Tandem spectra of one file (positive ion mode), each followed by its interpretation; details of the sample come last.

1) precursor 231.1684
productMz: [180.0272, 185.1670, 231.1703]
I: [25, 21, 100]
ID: Best ion formula, uncertain: C11H23N2O3+. A better scan would help confirm this. Eluted at 2.0 min.

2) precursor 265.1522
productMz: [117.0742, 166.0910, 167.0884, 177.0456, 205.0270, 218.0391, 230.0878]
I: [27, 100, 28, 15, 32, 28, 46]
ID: Best ion formula, uncertain: C14H21N2O3+. A better scan would help confirm this. Eluted at 2.4 min.

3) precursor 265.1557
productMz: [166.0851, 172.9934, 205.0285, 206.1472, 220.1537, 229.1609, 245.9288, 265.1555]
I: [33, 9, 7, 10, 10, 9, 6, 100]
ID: Best ion formula, uncertain: C14H21N2O3+. A better scan would help confirm this. Eluted at 2.4 min.

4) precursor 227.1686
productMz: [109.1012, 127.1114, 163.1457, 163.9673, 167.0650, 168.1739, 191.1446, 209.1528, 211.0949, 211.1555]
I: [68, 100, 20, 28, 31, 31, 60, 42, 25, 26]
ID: Small ions: 168.1739 C11H22N+. Eluted at 3.1 min.

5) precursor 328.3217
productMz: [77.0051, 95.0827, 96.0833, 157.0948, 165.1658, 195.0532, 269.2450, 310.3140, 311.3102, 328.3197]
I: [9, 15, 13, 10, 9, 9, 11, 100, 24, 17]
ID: Best ion formula, uncertain: C20H42NO2+. Eluted at 6.0 min.

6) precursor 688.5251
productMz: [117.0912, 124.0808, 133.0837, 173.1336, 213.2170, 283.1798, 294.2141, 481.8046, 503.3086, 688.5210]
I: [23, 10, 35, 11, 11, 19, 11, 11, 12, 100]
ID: Best ion formula, uncertain: C34H74NO12+. A better scan would help confirm this. Eluted at 6.5 min.

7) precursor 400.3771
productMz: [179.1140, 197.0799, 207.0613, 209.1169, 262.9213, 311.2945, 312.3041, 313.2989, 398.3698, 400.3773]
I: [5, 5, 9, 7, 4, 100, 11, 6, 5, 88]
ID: Best ion formula, uncertain: C24H50NO3+. Confidence 0.79. Eluted at 6.6 min.
Annotated peaks: 311.2945: C20H39O2+ loss of C4H11NO; 400.3773: precursor

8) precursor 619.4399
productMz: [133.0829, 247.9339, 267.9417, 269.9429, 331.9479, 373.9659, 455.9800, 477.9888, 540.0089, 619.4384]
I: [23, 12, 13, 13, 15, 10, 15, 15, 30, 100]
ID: Best ion formula, uncertain: C31H64NaO10+. This ion alone may not settle the call. Much of the strong signal is not assigned to this ion. Eluted at 6.9 min.

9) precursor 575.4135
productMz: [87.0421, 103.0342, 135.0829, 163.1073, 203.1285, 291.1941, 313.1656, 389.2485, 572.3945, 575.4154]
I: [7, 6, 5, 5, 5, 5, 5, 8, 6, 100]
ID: Best ion formula, uncertain: C29H60NaO9+. This ion alone may not settle the call. Eluted at 6.9 min.

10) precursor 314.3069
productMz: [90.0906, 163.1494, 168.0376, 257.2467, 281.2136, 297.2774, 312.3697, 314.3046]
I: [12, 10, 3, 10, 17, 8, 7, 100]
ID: Best ion formula, uncertain: C19H40NO2+. A better scan would help confirm this. Eluted at 7.1 min.

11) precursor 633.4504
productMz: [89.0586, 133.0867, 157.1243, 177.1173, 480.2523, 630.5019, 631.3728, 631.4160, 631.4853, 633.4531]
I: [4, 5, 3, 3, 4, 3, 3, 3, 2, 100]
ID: Best ion formula, uncertain: C32H66NaO10+. This ion alone may not settle the call. Eluted at 7.2 min.

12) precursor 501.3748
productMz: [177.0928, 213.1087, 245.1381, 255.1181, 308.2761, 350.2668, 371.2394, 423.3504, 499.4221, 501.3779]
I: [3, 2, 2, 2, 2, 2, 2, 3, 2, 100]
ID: Best ion formula, uncertain: C26H54NaO7+. This ion alone may not settle the call. Eluted at 7.2 min.

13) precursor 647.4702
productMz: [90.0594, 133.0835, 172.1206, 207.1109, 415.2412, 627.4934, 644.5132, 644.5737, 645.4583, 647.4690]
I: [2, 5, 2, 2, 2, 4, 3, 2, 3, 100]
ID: Best ion formula, uncertain: C33H68NaO10+. This ion alone may not settle the call. Eluted at 7.5 min.

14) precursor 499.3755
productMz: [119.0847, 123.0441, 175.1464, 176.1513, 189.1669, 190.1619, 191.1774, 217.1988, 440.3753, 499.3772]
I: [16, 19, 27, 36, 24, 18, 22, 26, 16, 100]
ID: Ion formula C32H51O4+; adduct and structure open. A better scan would help confirm this. Eluted at 7.5 min.

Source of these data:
Sample origin: Homo sapiens
Mass spectrometer: maXis
Preparation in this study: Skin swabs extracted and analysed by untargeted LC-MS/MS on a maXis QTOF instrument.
Material: skin swab
Clinical group: psoriasis
Data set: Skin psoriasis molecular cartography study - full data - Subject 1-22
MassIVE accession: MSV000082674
